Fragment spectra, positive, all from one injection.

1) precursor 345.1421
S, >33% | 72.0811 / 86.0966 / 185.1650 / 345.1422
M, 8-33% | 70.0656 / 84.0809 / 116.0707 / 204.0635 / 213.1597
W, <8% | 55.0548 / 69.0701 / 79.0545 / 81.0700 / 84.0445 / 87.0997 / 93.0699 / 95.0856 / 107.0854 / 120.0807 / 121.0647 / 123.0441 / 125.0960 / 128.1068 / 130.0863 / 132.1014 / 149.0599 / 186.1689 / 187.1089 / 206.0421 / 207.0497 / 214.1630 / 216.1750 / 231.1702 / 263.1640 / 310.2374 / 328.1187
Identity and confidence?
Tentative composition C18H21N2O5+. This ion alone may not settle the call. Estimated probability 0.59. Observed at 2.4 min.
Peak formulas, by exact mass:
  m/z 55.0548 C4H7+
  m/z 69.0701 C5H9+
  m/z 70.0656 C4H8N+
  m/z 72.0811 C4H10N+
  m/z 81.0700 C6H9+
  m/z 84.0445 C4H6NO+
  m/z 84.0809 C5H10N+
  m/z 86.0966 C5H12N+
  m/z 93.0699 C7H9+
  m/z 95.0856 C7H11+
  m/z 107.0854 C8H11+
  m/z 116.0707 C5H10NO2+
  m/z 120.0807 C8H10N+
  m/z 121.0647 C8H9O+
  m/z 123.0441 C7H7O2+
  m/z 125.0960 C8H13O+
  m/z 128.1068 C7H14NO+
  m/z 130.0863 C6H12NO2+
  m/z 132.1014 C6H14NO2+
  m/z 149.0599 C9H9O2+
  m/z 328.1187 C18H18NO5+ loss of NH3
  m/z 345.1422 C18H21N2O5+ precursor

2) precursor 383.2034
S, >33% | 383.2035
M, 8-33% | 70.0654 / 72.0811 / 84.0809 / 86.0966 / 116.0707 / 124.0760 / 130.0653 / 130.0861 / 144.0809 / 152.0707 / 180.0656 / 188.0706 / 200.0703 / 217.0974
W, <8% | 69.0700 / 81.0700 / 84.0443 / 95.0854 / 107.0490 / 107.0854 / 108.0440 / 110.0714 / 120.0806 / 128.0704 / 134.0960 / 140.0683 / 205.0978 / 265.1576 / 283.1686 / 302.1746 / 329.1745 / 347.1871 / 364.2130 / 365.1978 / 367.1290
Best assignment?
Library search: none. No formula scored well. Fragments with one fitting formula: 144.0809 C10H10N+, 134.0960 C9H12N+, 130.0653 C9H8N+, 120.0806 C8H10N+, 116.0707 C5H10NO2+, 107.0854 C8H11+, 95.0854 C7H11+, 86.0966 C5H12N+, 84.0809 C5H10N+, 84.0443 C4H6NO+, 81.0700 C6H9+, 72.0811 C4H10N+, 70.0654 C4H8N+, 69.0700 C5H9+. Possible markers: 130.0653 (indole methylene), 120.0806 (phenylalanine immonium), 86.0966 (leucine or isoleucine immonium). Observed at 2.4 min.

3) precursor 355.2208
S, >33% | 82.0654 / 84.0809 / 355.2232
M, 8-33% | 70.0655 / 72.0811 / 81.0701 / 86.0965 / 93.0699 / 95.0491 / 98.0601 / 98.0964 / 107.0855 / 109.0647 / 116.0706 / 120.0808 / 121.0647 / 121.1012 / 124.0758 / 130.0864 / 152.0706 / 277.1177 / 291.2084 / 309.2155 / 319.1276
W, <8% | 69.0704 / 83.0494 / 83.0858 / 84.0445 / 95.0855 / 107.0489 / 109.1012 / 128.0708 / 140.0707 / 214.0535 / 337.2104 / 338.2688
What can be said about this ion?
C18H31N2O5+; most likely C18H30N2O5 as [M+H]+. No structure assigned. Estimated probability 0.70. Observed at 2.4 min.
Peak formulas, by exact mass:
  m/z 69.0704 C5H9+
  m/z 70.0655 C4H8N+
  m/z 72.0811 C4H10N+
  m/z 81.0701 C6H9+
  m/z 82.0654 C5H8N+
  m/z 83.0494 C5H7O+
  m/z 83.0858 C6H11+
  m/z 84.0445 C4H6NO+
  m/z 84.0809 C5H10N+
  m/z 86.0965 C5H12N+
  m/z 93.0699 C7H9+
  m/z 95.0491 C6H7O+
  m/z 95.0855 C7H11+
  m/z 98.0601 C5H8NO+
  m/z 98.0964 C6H12N+
  m/z 107.0489 C7H7O+
  m/z 107.0855 C8H11+
  m/z 109.0647 C7H9O+
  m/z 109.1012 C8H13+
  m/z 116.0706 C5H10NO2+
  m/z 120.0808 C8H10N+
  m/z 121.0647 C8H9O+
  m/z 124.0758 C7H10NO+
  m/z 128.0708 C6H10NO2+
  m/z 130.0864 C6H12NO2+
  m/z 140.0707 C7H10NO2+
  m/z 152.0706 C8H10NO2+
  m/z 291.2084 C17H27N2O2+ loss of CH2O2 + H2O
  m/z 309.2155 C17H29N2O3+ loss of CH2O2
  m/z 337.2104 C18H29N2O4+ loss of H2O
  m/z 355.2232 C18H31N2O5+ precursor

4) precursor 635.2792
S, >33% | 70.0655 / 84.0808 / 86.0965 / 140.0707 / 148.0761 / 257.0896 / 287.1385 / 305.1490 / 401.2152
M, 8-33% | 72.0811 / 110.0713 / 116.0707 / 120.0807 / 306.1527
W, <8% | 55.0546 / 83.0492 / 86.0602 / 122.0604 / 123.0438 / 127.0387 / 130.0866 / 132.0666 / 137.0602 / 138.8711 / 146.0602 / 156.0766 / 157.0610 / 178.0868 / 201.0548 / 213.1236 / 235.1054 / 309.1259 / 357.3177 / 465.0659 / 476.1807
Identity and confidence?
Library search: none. No formula scored well. Fragments with one fitting formula: 120.0807 C8H10N+, 116.0707 C5H10NO2+, 86.0965 C5H12N+, 84.0808 C5H10N+, 72.0811 C4H10N+, 70.0655 C4H8N+. Possible markers: 86.0965 (leucine or isoleucine immonium), 84.0808 (lysine or pipecolate immonium), 70.0655 (proline immonium). Observed at 2.4 min.

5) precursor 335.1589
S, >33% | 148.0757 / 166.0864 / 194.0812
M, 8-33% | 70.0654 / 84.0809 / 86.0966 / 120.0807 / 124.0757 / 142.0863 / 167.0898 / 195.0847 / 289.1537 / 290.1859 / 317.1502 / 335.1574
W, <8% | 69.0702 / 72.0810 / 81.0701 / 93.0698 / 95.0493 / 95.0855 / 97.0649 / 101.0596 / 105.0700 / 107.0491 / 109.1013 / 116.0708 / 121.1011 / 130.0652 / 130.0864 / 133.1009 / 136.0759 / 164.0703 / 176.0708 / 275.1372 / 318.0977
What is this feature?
C17H23N2O5+; most likely C17H22N2O5 as [M+H]+. No structure assigned. Estimated probability 0.75. Observed at 2.4 min.
Peak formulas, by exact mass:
  m/z 69.0702 C5H9+
  m/z 70.0654 C4H8N+
  m/z 72.0810 C4H10N+
  m/z 81.0701 C6H9+
  m/z 84.0809 C5H10N+
  m/z 86.0966 C5H12N+
  m/z 93.0698 C7H9+
  m/z 97.0649 C6H9O+
  m/z 101.0596 C5H9O2+
  m/z 105.0700 C8H9+
  m/z 116.0708 C5H10NO2+
  m/z 120.0807 C8H10N+
  m/z 124.0757 C7H10NO+
  m/z 130.0652 C9H8N+
  m/z 136.0759 C8H10NO+
  m/z 142.0863 C7H12NO2+
  m/z 148.0757 C9H10NO+
  m/z 166.0864 C9H12NO2+
  m/z 176.0708 C10H10NO2+
  m/z 194.0812 C10H12NO3+
  m/z 289.1537 C16H21N2O3+ loss of CH2O2
  m/z 317.1502 C17H21N2O4+ loss of H2O
  m/z 335.1574 C17H23N2O5+ precursor

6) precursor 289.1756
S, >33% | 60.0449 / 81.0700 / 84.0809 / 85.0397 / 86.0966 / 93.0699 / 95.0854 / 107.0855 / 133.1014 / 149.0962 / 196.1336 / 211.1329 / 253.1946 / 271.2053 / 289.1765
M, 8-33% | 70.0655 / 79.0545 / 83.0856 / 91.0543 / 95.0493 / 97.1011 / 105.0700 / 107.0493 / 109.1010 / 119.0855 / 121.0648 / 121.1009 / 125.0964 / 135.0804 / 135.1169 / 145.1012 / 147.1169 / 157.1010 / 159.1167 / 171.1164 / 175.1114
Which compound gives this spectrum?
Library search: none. No formula scored well. Losses from the precursor: C8H13NO5 to 86.0966. Fragments with one fitting formula: 147.1169 C11H15+, 135.1169 C10H15+, 119.0855 C9H11+, 109.1010 C8H13+, 107.0855 C8H11+, 105.0700 C8H9+, 97.1011 C7H13+, 95.0854 C7H11+, 93.0699 C7H9+, 91.0543 C7H7+, 86.0966 C5H12N+, 85.0397 C3H5N2O+, 84.0809 C5H10N+, 83.0856 C6H11+, 81.0700 C6H9+, 79.0545 C6H7+, 70.0655 C4H8N+, 60.0449 C2H6NO+. Possible markers: 91.0543 (benzyl or tropylium), 86.0966 (leucine or isoleucine immonium), 84.0809 (lysine or pipecolate immonium). Observed at 2.4 min.

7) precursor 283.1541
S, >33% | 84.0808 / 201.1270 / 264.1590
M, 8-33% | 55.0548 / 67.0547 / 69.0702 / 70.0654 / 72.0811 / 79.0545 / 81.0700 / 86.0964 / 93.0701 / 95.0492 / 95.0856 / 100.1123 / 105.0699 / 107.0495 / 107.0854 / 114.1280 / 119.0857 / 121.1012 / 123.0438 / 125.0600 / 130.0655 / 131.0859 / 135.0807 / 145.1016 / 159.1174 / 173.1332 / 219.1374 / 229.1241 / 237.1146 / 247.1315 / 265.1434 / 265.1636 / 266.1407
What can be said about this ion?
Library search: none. No formula scored well. Losses from the precursor: H2O to 265.1434, 3 H2O to 229.1241, CH2O2 + H2O to 219.1374. Fragments with one fitting formula: 173.1332 C13H17+, 159.1174 C12H15+, 145.1016 C11H13+, 131.0859 C10H11+, 130.0655 C9H8N+, 119.0857 C9H11+, 114.1280 C7H16N+, 107.0854 C8H11+, 105.0699 C8H9+, 100.1123 C6H14N+, 95.0856 C7H11+, 93.0701 C7H9+, 86.0964 C5H12N+, 84.0808 C5H10N+, 81.0700 C6H9+, 79.0545 C6H7+, 72.0811 C4H10N+, 70.0654 C4H8N+, 69.0702 C5H9+, 67.0547 C5H7+, 55.0548 C4H7+. Possible markers: 86.0964 (leucine or isoleucine immonium), 84.0808 (lysine or pipecolate immonium), 70.0654 (proline immonium). Observed at 2.4 min.

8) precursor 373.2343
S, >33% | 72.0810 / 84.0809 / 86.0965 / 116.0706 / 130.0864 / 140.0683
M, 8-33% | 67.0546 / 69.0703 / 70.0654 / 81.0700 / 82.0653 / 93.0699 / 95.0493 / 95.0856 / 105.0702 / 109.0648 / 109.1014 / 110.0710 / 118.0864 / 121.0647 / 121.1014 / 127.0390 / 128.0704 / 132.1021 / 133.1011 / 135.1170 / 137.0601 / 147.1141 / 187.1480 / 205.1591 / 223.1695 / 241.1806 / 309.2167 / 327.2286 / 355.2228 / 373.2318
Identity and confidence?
C18H33N2O6+; most likely C18H32N2O6 as [M+H]+. No structure assigned. Class: Carboxylic acids and derivatives. A better scan would help confirm this. Estimated probability 0.88. Observed at 2.4 min.
Peak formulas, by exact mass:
  m/z 67.0546 C5H7+
  m/z 69.0703 C5H9+
  m/z 70.0654 C4H8N+
  m/z 72.0810 C4H10N+
  m/z 81.0700 C6H9+
  m/z 82.0653 C5H8N+
  m/z 84.0809 C5H10N+
  m/z 86.0965 C5H12N+
  m/z 93.0699 C7H9+
  m/z 95.0493 C6H7O+
  m/z 95.0856 C7H11+
  m/z 105.0702 C8H9+
  m/z 109.0648 C7H9O+
  m/z 109.1014 C8H13+
  m/z 116.0706 C5H10NO2+
  m/z 118.0864 C5H12NO2+
  m/z 121.0647 C8H9O+
  m/z 127.0390 C6H7O3+
  m/z 128.0704 C6H10NO2+
  m/z 130.0864 C6H12NO2+
  m/z 132.1021 C6H14NO2+
  m/z 135.1170 C10H15+
  m/z 137.0601 C8H9O2+
  m/z 187.1480 C14H19+
  m/z 205.1591 C14H21O+
  m/z 223.1695 C14H23O2+
  m/z 241.1806 C14H25O3+
  m/z 309.2167 C17H29N2O3+ loss of CH2O2 + H2O
  m/z 327.2286 C17H31N2O4+ loss of CH2O2
  m/z 355.2228 C18H31N2O5+ loss of H2O
  m/z 373.2318 C18H33N2O6+ precursor

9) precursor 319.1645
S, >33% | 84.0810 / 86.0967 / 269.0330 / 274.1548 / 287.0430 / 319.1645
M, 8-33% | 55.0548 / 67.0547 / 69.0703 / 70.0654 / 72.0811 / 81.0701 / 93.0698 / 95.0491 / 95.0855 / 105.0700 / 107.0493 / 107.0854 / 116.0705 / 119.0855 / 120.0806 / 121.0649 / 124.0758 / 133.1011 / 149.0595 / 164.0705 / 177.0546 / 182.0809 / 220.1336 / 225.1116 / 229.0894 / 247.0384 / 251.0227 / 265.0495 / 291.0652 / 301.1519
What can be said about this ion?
Tentative composition C17H23N2O4+. A better scan would help confirm this. Estimated probability 0.77. Observed at 2.4 min.
Peak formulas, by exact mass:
  m/z 55.0548 C4H7+
  m/z 67.0547 C5H7+
  m/z 69.0703 C5H9+
  m/z 70.0654 C4H8N+
  m/z 72.0811 C4H10N+
  m/z 81.0701 C6H9+
  m/z 84.0810 C5H10N+
  m/z 86.0967 C5H12N+
  m/z 93.0698 C7H9+
  m/z 95.0491 C6H7O+
  m/z 95.0855 C7H11+
  m/z 105.0700 C8H9+
  m/z 107.0493 C7H7O+
  m/z 107.0854 C8H11+
  m/z 116.0705 C5H10NO2+
  m/z 119.0855 C9H11+
  m/z 120.0806 C8H10N+
  m/z 121.0649 C8H9O+
  m/z 124.0758 C7H10NO+
  m/z 149.0595 C9H9O2+
  m/z 164.0705 C9H10NO2+
  m/z 177.0546 C10H9O3+
  m/z 182.0809 C9H12NO3+
  m/z 220.1336 C13H18NO2+ loss of C4H5NO2
  m/z 225.1116 C12H17O4+ loss of C5H6N2
  m/z 229.0894 C17H11N+•
  m/z 319.1645 C17H23N2O4+ precursor

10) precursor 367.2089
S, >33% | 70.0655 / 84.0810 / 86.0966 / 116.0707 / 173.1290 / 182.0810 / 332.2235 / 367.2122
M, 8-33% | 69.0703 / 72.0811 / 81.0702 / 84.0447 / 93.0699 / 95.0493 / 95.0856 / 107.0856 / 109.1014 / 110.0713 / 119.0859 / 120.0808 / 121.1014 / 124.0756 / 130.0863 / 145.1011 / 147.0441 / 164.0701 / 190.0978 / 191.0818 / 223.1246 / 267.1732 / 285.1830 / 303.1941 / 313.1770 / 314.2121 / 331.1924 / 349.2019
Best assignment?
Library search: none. No formula scored well. Losses from the precursor: 3 H2O to 313.1770, CH2O2 + H2O to 303.1941. Fragments with one fitting formula: 145.1011 C11H13+, 120.0808 C8H10N+, 119.0859 C9H11+, 116.0707 C5H10NO2+, 109.1014 C8H13+, 107.0856 C8H11+, 95.0856 C7H11+, 93.0699 C7H9+, 86.0966 C5H12N+, 84.0810 C5H10N+, 84.0447 C4H6NO+, 81.0702 C6H9+, 72.0811 C4H10N+, 70.0655 C4H8N+, 69.0703 C5H9+. Possible markers: 120.0808 (phenylalanine immonium), 86.0966 (leucine or isoleucine immonium), 84.0810 (lysine or pipecolate immonium). Observed at 2.4 min.

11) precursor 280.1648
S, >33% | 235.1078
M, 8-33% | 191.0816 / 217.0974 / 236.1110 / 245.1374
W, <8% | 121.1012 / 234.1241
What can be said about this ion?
Tentative composition C14H22N3O3+. Estimated probability 0.66. Observed at 2.4 min.
Peak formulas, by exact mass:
  m/z 191.0816 C10H11N2O2+ loss of C4H11NO
  m/z 217.0974 C12H13N2O2+ loss of C2H9NO
  m/z 234.1241 C12H16N3O2+ loss of C2H6O
  m/z 235.1078 C12H15N2O3+ loss of C2H7N

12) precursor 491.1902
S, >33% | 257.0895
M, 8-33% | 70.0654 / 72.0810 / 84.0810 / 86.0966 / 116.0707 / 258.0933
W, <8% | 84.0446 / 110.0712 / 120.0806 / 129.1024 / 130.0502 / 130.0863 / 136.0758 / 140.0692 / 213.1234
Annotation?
Tentative composition C24H28N4NaO6+. Estimated probability 0.66. Observed at 2.4 min.
Peak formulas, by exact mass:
  m/z 70.0654 C4H8N+
  m/z 72.0810 C4H10N+
  m/z 84.0446 C4H6NO+
  m/z 84.0810 C5H10N+
  m/z 86.0966 C5H12N+
  m/z 110.0712 C5H8N3+
  m/z 116.0707 C5H10NO2+
  m/z 120.0806 C8H10N+
  m/z 129.1024 C6H13N2O+
  m/z 130.0502 C5H8NO3+
  m/z 130.0863 C6H12NO2+
  m/z 136.0758 C8H10NO+

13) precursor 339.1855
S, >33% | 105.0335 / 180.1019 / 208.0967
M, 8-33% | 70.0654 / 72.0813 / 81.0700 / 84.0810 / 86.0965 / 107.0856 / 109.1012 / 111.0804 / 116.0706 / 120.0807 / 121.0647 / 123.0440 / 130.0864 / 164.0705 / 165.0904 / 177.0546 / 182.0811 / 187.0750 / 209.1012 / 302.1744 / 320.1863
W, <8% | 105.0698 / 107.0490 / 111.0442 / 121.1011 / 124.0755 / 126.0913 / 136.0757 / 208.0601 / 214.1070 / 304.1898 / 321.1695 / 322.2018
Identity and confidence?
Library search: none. No formula scored well. Fragments with one fitting formula: 120.0807 C8H10N+, 116.0706 C5H10NO2+, 109.1012 C8H13+, 107.0856 C8H11+, 105.0698 C8H9+, 86.0965 C5H12N+, 84.0810 C5H10N+, 81.0700 C6H9+, 72.0813 C4H10N+, 70.0654 C4H8N+. Possible markers: 86.0965 (leucine or isoleucine immonium), 84.0810 (lysine or pipecolate immonium), 70.0654 (proline immonium). Observed at 2.4 min.

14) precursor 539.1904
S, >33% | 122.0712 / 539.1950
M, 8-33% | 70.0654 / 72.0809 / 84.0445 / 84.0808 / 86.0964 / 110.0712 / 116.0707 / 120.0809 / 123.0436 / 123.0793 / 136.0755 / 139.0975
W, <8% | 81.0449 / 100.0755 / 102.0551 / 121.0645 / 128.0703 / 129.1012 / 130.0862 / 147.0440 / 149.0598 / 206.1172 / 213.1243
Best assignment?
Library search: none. No formula scored well. Fragments with one fitting formula: 120.0809 C8H10N+, 116.0707 C5H10NO2+, 86.0964 C5H12N+, 84.0808 C5H10N+, 84.0445 C4H6NO+, 72.0809 C4H10N+, 70.0654 C4H8N+. Possible markers: 86.0964 (leucine or isoleucine immonium), 84.0808 (lysine or pipecolate immonium), 70.0654 (proline immonium). Observed at 2.4 min.

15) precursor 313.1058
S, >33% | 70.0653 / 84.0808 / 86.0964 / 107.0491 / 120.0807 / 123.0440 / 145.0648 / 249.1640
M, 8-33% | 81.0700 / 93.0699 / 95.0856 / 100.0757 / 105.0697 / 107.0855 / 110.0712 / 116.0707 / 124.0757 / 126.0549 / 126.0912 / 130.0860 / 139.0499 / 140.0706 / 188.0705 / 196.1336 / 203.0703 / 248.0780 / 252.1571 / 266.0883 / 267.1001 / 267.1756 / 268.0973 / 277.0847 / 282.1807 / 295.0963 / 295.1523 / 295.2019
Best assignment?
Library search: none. Ranked ion formulas (unconfirmed): C13H18ClN4O3+ 0.12. Losses from the precursor: H2O to 295.0963, 2 H2O to 277.0847, CH2O2 to 267.1001. Fragments with one fitting formula: 139.0499 C6H7N2O2+, 120.0807 C8H10N+, 116.0707 C5H10NO2+, 107.0855 C8H11+, 105.0697 C8H9+, 95.0856 C7H11+, 93.0699 C7H9+, 86.0964 C5H12N+, 84.0808 C5H10N+, 81.0700 C6H9+, 70.0653 C4H8N+. Possible markers: 120.0807 (phenylalanine immonium), 86.0964 (leucine or isoleucine immonium), 84.0808 (lysine or pipecolate immonium). Observed at 2.4 min.

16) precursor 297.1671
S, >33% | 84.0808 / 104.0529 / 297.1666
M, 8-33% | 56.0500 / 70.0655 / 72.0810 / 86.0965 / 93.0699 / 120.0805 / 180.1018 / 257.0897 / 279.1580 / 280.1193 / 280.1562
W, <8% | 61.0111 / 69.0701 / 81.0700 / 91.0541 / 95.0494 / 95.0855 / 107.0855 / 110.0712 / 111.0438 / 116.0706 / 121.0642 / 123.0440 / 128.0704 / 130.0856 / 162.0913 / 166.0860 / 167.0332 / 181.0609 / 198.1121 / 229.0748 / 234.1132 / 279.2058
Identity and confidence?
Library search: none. No formula scored well. Losses from the precursor: H2O to 279.1580. Fragments with one fitting formula: 120.0805 C8H10N+, 116.0706 C5H10NO2+, 107.0855 C8H11+, 95.0855 C7H11+, 93.0699 C7H9+, 91.0541 C7H7+, 86.0965 C5H12N+, 84.0808 C5H10N+, 81.0700 C6H9+, 72.0810 C4H10N+, 70.0655 C4H8N+, 69.0701 C5H9+, 56.0500 C3H6N+. Possible markers: 120.0805 (phenylalanine immonium), 91.0541 (benzyl or tropylium), 86.0965 (leucine or isoleucine immonium). Observed at 2.4 min.

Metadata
Species: Mus musculus
Acquired on: Q Exactive
Study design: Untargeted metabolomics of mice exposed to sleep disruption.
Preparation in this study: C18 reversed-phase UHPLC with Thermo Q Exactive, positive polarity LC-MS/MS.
Treatment: sleep disruption (group not specified)
Strain: C57BL/6N
Method: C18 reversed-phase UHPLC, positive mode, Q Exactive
Dataset: ONR MouseStudy
Tags: Sleep disruption
